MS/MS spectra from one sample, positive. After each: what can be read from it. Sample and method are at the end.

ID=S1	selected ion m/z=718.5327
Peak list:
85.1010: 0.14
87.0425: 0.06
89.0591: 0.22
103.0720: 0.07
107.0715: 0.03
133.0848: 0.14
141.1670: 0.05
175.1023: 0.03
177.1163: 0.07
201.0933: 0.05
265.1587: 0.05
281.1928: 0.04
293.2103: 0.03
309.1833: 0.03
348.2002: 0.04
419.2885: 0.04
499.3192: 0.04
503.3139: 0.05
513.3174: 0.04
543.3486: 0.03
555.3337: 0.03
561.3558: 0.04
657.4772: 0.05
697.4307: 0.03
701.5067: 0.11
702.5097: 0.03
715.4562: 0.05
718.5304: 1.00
Best ion formula, uncertain: C35H76NO13+. RT = 6.0 min

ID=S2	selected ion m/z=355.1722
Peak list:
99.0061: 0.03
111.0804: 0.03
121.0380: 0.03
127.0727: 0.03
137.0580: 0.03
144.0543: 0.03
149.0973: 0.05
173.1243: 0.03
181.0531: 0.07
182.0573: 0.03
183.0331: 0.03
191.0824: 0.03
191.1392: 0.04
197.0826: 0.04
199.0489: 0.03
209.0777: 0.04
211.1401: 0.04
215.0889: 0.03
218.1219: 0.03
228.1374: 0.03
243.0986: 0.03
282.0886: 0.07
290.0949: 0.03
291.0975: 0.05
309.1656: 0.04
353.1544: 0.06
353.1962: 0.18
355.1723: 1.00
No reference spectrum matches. No formula scored well. Mass differences fit CH2O2 to 309.1656. Small ions: 111.0804 C7H11O+. RT = 2.8 min

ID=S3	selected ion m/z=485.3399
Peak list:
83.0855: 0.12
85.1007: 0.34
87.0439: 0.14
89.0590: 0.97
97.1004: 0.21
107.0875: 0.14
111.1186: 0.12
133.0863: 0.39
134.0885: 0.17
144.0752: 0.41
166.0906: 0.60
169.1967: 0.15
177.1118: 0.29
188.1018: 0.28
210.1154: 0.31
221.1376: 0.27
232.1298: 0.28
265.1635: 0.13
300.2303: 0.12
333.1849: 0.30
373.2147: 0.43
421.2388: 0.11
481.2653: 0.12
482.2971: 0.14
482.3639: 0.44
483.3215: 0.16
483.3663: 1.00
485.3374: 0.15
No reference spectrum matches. No formula scored well. Small ions: 133.0863 C6H13O3+, 97.1004 C7H13+, 89.0590 C4H9O2+, 87.0439 C4H7O2+, 85.1007 C6H13+, 83.0855 C6H11+. RT = 7.5 min

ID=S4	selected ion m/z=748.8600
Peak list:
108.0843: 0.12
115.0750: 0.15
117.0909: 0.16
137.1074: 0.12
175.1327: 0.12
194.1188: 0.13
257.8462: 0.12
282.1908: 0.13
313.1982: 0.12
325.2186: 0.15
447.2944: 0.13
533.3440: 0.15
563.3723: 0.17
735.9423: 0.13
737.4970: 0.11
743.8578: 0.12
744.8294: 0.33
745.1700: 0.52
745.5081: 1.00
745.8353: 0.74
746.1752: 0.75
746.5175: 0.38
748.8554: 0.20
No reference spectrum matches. No formula scored well. Small ions: 137.1074 C8H13N2+, 117.0909 C6H13O2+. RT = 9.7 min

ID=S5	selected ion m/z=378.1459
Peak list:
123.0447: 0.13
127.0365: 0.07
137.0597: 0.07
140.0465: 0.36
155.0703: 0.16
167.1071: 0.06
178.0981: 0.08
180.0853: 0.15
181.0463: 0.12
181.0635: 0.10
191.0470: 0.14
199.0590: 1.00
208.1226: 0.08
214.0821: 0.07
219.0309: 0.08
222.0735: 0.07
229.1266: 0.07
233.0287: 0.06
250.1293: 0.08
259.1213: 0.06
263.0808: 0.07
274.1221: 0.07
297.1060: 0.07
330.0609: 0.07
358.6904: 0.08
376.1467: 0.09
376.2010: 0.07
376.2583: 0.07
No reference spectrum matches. No formula scored well. Small ions: 167.1071 C10H15O2+, 155.0703 C8H11O3+, 123.0447 C7H7O2+. RT = 0.8 min

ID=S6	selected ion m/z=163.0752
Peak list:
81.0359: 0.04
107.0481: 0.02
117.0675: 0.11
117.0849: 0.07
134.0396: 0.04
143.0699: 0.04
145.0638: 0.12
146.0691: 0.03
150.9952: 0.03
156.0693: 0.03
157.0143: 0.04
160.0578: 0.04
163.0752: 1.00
C10H11O2+; most likely C10H10O2 as [M+H]+. No structure assigned. RT = 3.2 min

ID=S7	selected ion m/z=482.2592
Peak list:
85.0301: 0.04
97.0279: 0.04
115.0376: 0.14
127.0449: 0.04
133.0475: 0.12
135.1170: 0.07 C10H15+
137.0581: 0.19
151.0398: 0.04
153.1278: 1.00 C10H17O+
154.1283: 0.08
167.0478: 0.04
181.0468: 0.05
224.0713: 0.04
265.0823: 0.11
267.1564: 0.07
271.0968: 0.04
279.1050: 0.06
283.0690: 0.05
295.0948: 0.11
297.1086: 0.05
301.1250: 0.04
314.1062: 0.05 C10H20NO10+
421.1662: 0.05
422.1646: 0.05
465.2497: 0.04
466.1140: 0.04
473.2620: 0.04
479.2382: 0.04
C21H40NO11+; most likely C21H36O11 as [M+NH4]+. No structure assigned. This scan alone may not settle the call. Confidence 0.91. RT = 2.8 min

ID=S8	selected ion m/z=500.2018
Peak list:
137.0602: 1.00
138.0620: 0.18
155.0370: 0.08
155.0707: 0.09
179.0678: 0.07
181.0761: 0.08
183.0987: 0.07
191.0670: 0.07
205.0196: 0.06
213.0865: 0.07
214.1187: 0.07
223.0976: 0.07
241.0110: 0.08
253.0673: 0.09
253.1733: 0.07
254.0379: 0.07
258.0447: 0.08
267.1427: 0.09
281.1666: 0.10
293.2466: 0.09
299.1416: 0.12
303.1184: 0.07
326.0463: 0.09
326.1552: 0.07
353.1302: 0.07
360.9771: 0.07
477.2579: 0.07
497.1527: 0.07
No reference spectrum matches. No formula scored well. Small ions: 155.0707 C8H11O3+, 137.0602 C8H9O2+. RT = 1.6 min

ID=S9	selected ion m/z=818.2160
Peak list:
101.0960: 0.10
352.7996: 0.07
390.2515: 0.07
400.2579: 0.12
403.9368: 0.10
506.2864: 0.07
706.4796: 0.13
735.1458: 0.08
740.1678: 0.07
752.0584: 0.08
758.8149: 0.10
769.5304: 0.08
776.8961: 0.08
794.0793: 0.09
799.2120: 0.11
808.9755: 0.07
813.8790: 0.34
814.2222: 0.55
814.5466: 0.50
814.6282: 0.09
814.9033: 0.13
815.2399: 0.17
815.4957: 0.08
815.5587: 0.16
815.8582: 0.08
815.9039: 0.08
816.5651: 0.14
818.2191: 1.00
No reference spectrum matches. No formula scored well. Mass differences fit C6H6 to 740.1678. Small ions: 101.0960 C6H13O+. RT = 10.0 min

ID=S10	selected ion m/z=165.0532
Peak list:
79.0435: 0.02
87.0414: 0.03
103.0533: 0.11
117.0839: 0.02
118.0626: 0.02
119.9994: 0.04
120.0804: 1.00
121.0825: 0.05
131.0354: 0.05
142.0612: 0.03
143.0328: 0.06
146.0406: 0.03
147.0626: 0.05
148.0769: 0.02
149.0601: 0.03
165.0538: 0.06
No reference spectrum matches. No formula scored well. Small ions: 103.0533 C8H7+. RT = 0.5 min

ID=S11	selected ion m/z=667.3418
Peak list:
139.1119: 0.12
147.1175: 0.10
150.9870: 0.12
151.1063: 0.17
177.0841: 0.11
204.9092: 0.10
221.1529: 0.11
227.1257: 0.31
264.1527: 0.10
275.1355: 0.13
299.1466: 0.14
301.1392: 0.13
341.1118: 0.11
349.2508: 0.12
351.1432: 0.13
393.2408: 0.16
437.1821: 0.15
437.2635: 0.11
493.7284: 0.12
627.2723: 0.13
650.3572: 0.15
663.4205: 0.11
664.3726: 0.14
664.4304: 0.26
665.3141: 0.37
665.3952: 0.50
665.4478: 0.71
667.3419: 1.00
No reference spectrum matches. No formula scored well. Small ions: 139.1119 C9H15O+. RT = 4.9 min

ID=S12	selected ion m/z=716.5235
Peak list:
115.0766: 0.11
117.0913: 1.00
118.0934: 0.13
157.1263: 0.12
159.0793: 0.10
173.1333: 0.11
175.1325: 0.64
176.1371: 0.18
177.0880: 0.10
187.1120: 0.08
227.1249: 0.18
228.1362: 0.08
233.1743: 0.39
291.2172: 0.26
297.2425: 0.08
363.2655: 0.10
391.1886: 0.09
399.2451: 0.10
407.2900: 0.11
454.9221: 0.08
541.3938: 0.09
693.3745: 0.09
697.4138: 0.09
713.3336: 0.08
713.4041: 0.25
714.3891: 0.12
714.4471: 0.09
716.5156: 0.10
[M+H]+ of C36H74O13; best candidate, uncertain: PPG (12), CC(O)COC(C)COC(C)COC(C)COC(C)COC(C)COC(C)COC(C)COC(C)COC(C)COC(C)COC(C)CO. Likely class: Organooxygen compounds. The selected precursor is its M+1 isotope peak. Confidence 0.66. RT = 5.5 min
